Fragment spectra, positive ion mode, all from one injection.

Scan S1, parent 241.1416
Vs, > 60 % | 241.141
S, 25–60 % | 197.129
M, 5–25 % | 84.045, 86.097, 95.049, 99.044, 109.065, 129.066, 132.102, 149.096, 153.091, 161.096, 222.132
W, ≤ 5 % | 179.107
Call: Small ions: 132.102 C6H14NO2+, 95.049 C6H7O+, 86.097 C5H12N+. Possible markers: 86.097 (leucine or isoleucine immonium). Retention time: 133 s.

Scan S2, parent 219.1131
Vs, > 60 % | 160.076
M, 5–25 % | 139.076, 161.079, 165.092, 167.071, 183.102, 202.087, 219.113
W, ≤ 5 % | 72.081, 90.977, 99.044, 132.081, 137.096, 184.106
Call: Likely N-Acetylserotonin, CC(=O)NCCc1c[nH]c2ccc(O)cc12 or a close isomer (C12H14N2O2, [M+H]+). Likely class: Indoles and derivatives. Retention time: 128 s.
Peaks:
139.076 C8H11O2+
160.076 C10H10NO+
165.092 C10H13O2+
202.087 C12H12NO2+
219.113 C12H15N2O2+ (precursor)
Possible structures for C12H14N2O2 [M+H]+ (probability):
N-Acetylserotonin, CC(=O)NCCc1c[nH]c2ccc(O)cc12: 0.34
something else: 0.66

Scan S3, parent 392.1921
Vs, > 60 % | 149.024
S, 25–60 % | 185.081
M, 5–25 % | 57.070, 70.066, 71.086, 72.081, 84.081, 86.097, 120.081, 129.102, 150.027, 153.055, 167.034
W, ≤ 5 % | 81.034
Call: Tentative composition C17H30NO9+. Retention time: 129 s.
Peaks:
57.070 C4H9+
71.086 C5H11+
81.034 C5H5O+
149.024 C8H5O3+
153.055 C8H9O3+
167.034 C8H7O4+
185.081 C9H13O4+

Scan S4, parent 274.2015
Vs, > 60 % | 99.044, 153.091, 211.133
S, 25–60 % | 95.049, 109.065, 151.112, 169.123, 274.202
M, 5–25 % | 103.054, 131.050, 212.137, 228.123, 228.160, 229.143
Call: Tentative composition C14H28NO4+. Retention time: 139 s.
Peaks:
95.049 C6H7O+
99.044 C5H7O2+
103.054 C8H7+
109.065 C7H9O+
131.050 C9H7O+
169.123 C10H17O2+
211.133 C12H19O3+
228.160 C12H22NO3+
229.143 C12H21O4+
274.202 C14H28NO4+ (precursor)

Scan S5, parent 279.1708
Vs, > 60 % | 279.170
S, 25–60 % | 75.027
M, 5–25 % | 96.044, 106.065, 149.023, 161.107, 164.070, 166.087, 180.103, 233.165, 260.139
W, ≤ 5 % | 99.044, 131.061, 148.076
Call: Tentative composition C15H23N2O3+. Retention time: 142 s.
Peaks:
96.044 C5H6NO+
99.044 C5H7O2+
106.065 C7H8N+
131.061 C8H7N2+
148.076 C9H10NO+
149.023 C8H5O3+
161.107 C10H13N2+
164.070 C9H10NO2+
166.087 C9H12NO2+
180.103 C10H14NO2+
233.165 C14H21N2O+
279.170 C15H23N2O3+ (precursor)

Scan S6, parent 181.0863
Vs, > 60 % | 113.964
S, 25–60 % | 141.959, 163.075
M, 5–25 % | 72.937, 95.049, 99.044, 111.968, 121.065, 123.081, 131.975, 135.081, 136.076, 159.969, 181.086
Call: Tentative composition C10H13O3+. Much of the strong signal is not assigned to this ion. Retention time: 137 s.

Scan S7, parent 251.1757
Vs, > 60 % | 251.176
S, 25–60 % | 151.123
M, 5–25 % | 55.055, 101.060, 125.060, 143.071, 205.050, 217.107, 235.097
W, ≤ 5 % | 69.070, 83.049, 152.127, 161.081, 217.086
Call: The ion is C14H23N2O2+. This scan alone may not settle the call. Retention time: 132 s.
Peaks:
55.055 C4H7+
69.070 C5H9+
83.049 C5H7O+
101.060 C5H9O2+
125.060 C7H9O2+
151.123 C9H15N2+
251.176 C14H23N2O2+ (precursor)

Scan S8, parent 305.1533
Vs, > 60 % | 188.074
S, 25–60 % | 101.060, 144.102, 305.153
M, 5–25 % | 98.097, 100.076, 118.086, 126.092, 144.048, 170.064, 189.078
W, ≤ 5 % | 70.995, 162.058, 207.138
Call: C13H25N2O4S+; most likely C13H24N2O4S as [M+H]+. No structure assigned. Retention time: 142 s.
Peaks:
98.097 C6H12N+
100.076 C5H10NO+
101.060 C5H9O2+
118.086 C5H12NO2+
126.092 C7H12NO+
144.048 C6H10NOS+
144.102 C7H14NO2+
162.058 C6H12NO2S+
170.064 C8H12NOS+
188.074 C8H14NO2S+
305.153 C13H25N2O4S+ (precursor)

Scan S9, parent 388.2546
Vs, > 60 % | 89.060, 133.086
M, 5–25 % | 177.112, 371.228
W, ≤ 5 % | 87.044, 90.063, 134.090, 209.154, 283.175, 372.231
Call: Likely Octaethylene glycol, OCCOCCOCCOCCOCCOCCOCCOCCO (C16H34O9, [M+NH4]+). Retention time: 144 s.
Peaks:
87.044 C4H7O2+
89.060 C4H9O2+ from *CCOCCO
133.086 C6H13O3+ from *CCOCCOCCO
177.112 C8H17O4+ from *CCOCCOCCOCCO
371.228 C16H35O9+
Possible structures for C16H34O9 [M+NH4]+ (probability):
Octaethylene glycol, OCCOCCOCCOCCOCCOCCOCCOCCO: 0.90
something else: 0.10

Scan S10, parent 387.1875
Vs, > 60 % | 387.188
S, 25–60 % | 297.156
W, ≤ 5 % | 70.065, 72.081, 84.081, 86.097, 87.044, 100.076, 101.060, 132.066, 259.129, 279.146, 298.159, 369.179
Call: Tentative composition C16H27N4O7+. Retention time: 130 s.
Peaks:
70.065 C4H8N+
72.081 C4H10N+
84.081 C5H10N+
86.097 C5H12N+
87.044 C4H7O2+
100.076 C5H10NO+
101.060 C5H9O2+
132.066 C5H10NO3+
259.129 C11H19N2O5+
279.146 C13H19N4O3+
297.156 C13H21N4O4+
369.179 C16H25N4O6+
387.188 C16H27N4O7+ (precursor)

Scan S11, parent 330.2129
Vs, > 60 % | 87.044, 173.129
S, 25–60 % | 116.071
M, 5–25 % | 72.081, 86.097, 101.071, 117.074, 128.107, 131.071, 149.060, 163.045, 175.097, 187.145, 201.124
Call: Tentative composition C14H28N5O4+. The call may need more than this one scan. Retention time: 129 s.
Peaks:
72.081 C4H10N+
86.097 C5H12N+
87.044 C4H7O2+
101.071 C4H9N2O+
116.071 C5H10NO2+
128.107 C7H14NO+
131.071 C6H11O3+
149.060 C9H9O2+
173.129 C8H17N2O2+
175.097 C8H15O4+
187.145 C9H19N2O2+
201.124 C9H17N2O3+

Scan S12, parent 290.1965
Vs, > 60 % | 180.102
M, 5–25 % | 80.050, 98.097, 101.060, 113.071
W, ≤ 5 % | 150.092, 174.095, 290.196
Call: Tentative composition C14H28NO5+. This scan alone may not settle the call. Much of the strong signal is not assigned to this ion. Retention time: 141 s.

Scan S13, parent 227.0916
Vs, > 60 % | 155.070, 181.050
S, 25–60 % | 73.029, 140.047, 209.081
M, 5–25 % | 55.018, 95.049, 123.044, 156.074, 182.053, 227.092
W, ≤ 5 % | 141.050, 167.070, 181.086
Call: Likely COc1cc(C(=O)CCO)cc(OC)c1O (C11H14O5, [M+H]+). Retention time: 143 s.
Peaks:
55.018 C3H3O+
73.029 C3H5O2+
95.049 C6H7O+
123.044 C7H7O2+
140.047 C7H8O3+•
155.070 C8H11O3+ from *c1cc(OC)c(O)c(OC)c1
181.050 C9H9O4+
209.081 C11H13O4+
227.092 C11H15O5+ (precursor)
Possible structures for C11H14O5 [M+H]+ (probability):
COc1cc(C(=O)CCO)cc(OC)c1O: 0.73
something else: 0.27

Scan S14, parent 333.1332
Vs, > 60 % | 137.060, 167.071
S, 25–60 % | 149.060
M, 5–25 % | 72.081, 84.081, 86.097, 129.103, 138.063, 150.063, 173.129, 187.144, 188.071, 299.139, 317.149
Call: Possibly a dimer of the ion at 167.071. Small ions: 173.129 C8H17N2O2+, 137.060 C8H9O2+, 129.103 C6H13N2O+, 86.097 C5H12N+, 84.081 C5H10N+, 72.081 C4H10N+. Retention time: 133 s.

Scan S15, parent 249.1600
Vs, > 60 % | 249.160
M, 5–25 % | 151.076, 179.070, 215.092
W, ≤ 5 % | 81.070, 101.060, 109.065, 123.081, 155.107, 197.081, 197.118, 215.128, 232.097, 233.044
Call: The ion is C14H21N2O2+. This scan alone may not settle the call. Retention time: 141 s.

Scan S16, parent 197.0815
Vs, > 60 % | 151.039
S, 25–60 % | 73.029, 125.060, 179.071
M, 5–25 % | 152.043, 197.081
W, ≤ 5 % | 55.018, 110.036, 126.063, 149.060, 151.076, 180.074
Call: Tentatively beta-Hydroxypropiovanillone, COc1cc(C(=O)CCO)ccc1O (C10H12O4, [M+H]+). Retention time: 133 s.
Peaks:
73.029 C3H5O2+
125.060 C7H9O2+
151.039 C8H7O3+
151.076 C9H11O2+
179.071 C10H11O3+
197.081 C10H13O4+ (precursor)
Possible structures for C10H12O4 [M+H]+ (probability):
beta-Hydroxypropiovanillone, COc1cc(C(=O)CCO)ccc1O: 0.57
3-hydroxy-1-(3-hydroxy-4-methoxyphenyl)propan-1-one, COc1ccc(C(=O)CCO)cc1O: 0.03
something else: 0.40

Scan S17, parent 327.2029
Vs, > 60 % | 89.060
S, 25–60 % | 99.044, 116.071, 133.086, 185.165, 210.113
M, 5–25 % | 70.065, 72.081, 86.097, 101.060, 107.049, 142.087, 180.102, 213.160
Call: Candidate ion formulas, none certain: C15H27N4O4+ (score 0.71, explains 100%). The first would be C15H26N4O4 as [M+H]+. Assuming C15H27N4O4+: main product ions: 213.160 C11H21N2O2+, 210.113 C11H16NO3+, 185.165 C10H21N2O+, 180.102 C10H14NO2+, 142.087 C7H12NO2+, 116.071 C5H10NO2+, 107.049 C7H7O+, 101.060 C5H9O2+, 99.044 C5H7O2+, 86.097 C5H12N+, 72.081 C4H10N+, 70.065 C4H8N+. Retention time: 136 s.

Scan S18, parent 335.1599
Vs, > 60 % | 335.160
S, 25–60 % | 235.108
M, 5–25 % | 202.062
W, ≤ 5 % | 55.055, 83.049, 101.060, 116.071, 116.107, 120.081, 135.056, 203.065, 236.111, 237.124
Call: Tentative composition C17H23N2O5+. This scan alone may not settle the call. Retention time: 144 s.
Peaks:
55.055 C4H7+
83.049 C5H7O+
101.060 C5H9O2+
135.056 C7H7N2O+
235.108 C12H15N2O3+
237.124 C12H17N2O3+
335.160 C17H23N2O5+ (precursor)

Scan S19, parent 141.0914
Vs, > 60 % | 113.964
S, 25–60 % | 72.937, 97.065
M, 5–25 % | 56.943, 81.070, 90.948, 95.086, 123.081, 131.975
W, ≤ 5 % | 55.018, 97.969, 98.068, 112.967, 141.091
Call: The ion is C8H13O2+. Much of the strong signal is not assigned to this ion. Retention time: 135 s.

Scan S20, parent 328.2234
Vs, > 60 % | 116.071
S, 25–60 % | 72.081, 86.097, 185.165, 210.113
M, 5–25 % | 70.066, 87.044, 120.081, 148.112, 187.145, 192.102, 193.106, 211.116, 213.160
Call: Tentatively Leu-Val-Pro, CC(C)CC(N)C(=O)NC(C(=O)N1CCCC1C(=O)O)C(C)C or a related isomer (C16H29N3O4, [M+H]+). Likely class: Carboxylic acids and derivatives. Retention time: 132 s.
Peaks:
70.066 C4H8N+
72.081 C4H10N+
86.097 C5H12N+
87.044 C4H7O2+
116.071 C5H10NO2+
120.081 C8H10N+
148.112 C10H14N+
185.165 C10H21N2O+
187.145 C9H19N2O2+
210.113 C11H16NO3+
213.160 C11H21N2O2+
Possible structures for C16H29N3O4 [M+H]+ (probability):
Ile-Val-Pro, CCC(C)C(N)C(=O)NC(C(=O)N1CCCC1C(=O)O)C(C)C: 0.10
Val-Ile-Pro, CCC(C)C(NC(=O)C(N)C(C)C)C(=O)N1CCCC1C(=O)O: 0.08
Leu-Val-Pro, CC(C)CC(N)C(=O)NC(C(=O)N1CCCC1C(=O)O)C(C)C: 0.06
Val-Leu-Pro, CC(C)CC(NC(=O)C(N)C(C)C)C(=O)N1CCCC1C(=O)O: 0.04
something else: 0.72

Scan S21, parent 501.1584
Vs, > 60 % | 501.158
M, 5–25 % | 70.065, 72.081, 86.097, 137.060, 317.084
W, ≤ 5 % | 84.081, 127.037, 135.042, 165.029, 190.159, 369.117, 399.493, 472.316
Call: Mass differences fit C5H8O4 to 369.117. Small ions: 86.097 C5H12N+, 84.081 C5H10N+, 72.081 C4H10N+, 70.065 C4H8N+. Possible markers: 86.097 (leucine or isoleucine immonium), 84.081 (lysine or pipecolate immonium), 70.065 (proline immonium). Retention time: 130 s.

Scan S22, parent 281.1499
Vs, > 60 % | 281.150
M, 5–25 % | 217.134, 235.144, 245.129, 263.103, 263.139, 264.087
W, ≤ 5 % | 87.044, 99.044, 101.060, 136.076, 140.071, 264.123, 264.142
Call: C14H21N2O4+; most likely C14H20N2O4 as [M+H]+. No structure assigned. Retention time: 133 s.
Peaks:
87.044 C4H7O2+
99.044 C5H7O2+
101.060 C5H9O2+
136.076 C8H10NO+
140.071 C7H10NO2+
217.134 C13H17N2O+
235.144 C13H19N2O2+
245.129 C14H17N2O2+
263.139 C14H19N2O3+
264.123 C14H18NO4+
281.150 C14H21N2O4+ (precursor)

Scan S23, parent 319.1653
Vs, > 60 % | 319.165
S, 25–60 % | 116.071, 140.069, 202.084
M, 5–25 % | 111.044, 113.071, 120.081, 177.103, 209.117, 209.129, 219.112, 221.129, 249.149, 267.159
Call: Tentative composition C17H23N2O4+. This scan alone may not settle the call. Retention time: 142 s.
Peaks:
111.044 C6H7O2+
113.071 C5H9N2O+
116.071 C5H10NO2+
120.081 C8H10N+
177.103 C10H13N2O+
209.117 C12H17O3+
209.129 C11H17N2O2+
219.112 C12H15N2O2+
221.129 C12H17N2O2+
249.149 C15H21O3+
319.165 C17H23N2O4+ (precursor)

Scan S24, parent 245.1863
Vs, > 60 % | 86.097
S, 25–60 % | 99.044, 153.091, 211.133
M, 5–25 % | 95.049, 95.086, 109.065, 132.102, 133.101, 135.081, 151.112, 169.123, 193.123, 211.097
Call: Tentatively Leucylleucine, CC(C)CC(N)C(=O)NC(CC(C)C)C(=O)O or a related isomer (C12H24N2O3, [M+H]+). Retention time: 140 s.
Peaks:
86.097 C5H12N+
95.049 C6H7O+
95.086 C7H11+
99.044 C5H7O2+
109.065 C7H9O+
132.102 C6H14NO2+
133.101 C10H13+
135.081 C9H11O+
151.112 C10H15O+
153.091 C9H13O2+
169.123 C10H17O2+
Possible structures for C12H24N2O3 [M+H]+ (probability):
H-Leu-Ile-OH, CCC(C)C(NC(=O)C(N)CC(C)C)C(=O)O: 0.06
Leucylleucine, CC(C)CC(N)C(=O)NC(CC(C)C)C(=O)O: 0.05
something else: 0.89

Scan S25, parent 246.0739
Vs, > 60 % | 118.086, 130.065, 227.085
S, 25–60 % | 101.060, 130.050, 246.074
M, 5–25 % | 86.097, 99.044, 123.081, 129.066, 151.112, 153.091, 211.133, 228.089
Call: The ion is C11H13NNaO4+. This ion alone may not settle the call. Retention time: 144 s.

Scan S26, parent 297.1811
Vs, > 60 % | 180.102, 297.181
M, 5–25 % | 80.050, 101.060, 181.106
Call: Tentative composition C15H25N2O4+. This scan alone may not settle the call. Retention time: 143 s.
Peaks:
80.050 C5H6N+
101.060 C5H9O2+
180.102 C10H14NO2+
297.181 C15H25N2O4+ (precursor)

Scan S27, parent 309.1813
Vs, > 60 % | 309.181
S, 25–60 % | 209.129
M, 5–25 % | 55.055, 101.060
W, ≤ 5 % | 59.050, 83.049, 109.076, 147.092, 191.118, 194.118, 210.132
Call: Tentative composition C16H25N2O4+. Retention time: 141 s.
Peaks:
55.055 C4H7+
83.049 C5H7O+
101.060 C5H9O2+
109.076 C6H9N2+
147.092 C9H11N2+
191.118 C11H15N2O+
209.129 C11H17N2O2+
309.181 C16H25N2O4+ (precursor)

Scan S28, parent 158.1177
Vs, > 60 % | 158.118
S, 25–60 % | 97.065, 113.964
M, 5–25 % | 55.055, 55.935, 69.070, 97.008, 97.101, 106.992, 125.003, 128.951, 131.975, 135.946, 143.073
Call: C8H16NO2+; most likely C8H15NO2 as [M+H]+. No structure assigned. Retention time: 131 s.

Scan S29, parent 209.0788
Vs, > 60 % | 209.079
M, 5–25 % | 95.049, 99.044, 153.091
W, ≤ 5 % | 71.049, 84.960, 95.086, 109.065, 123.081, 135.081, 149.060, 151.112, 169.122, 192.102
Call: Tentative composition C9H14NaO4+. Possibly formed in the source. Retention time: 137 s.
Peaks:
71.049 C4H7O+
95.049 C6H7O+
95.086 C7H11+
99.044 C5H7O2+
109.065 C7H9O+
123.081 C8H11O+
135.081 C9H11O+
149.060 C9H9O2+
209.079 C9H14NaO4+ (precursor)

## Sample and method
Sample origin: Homo sapiens
Instrument: Q Exactive
Study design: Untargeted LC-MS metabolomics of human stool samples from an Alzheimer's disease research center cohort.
Run details: material: stool
Data set: U19 Stanford ADRC Samples
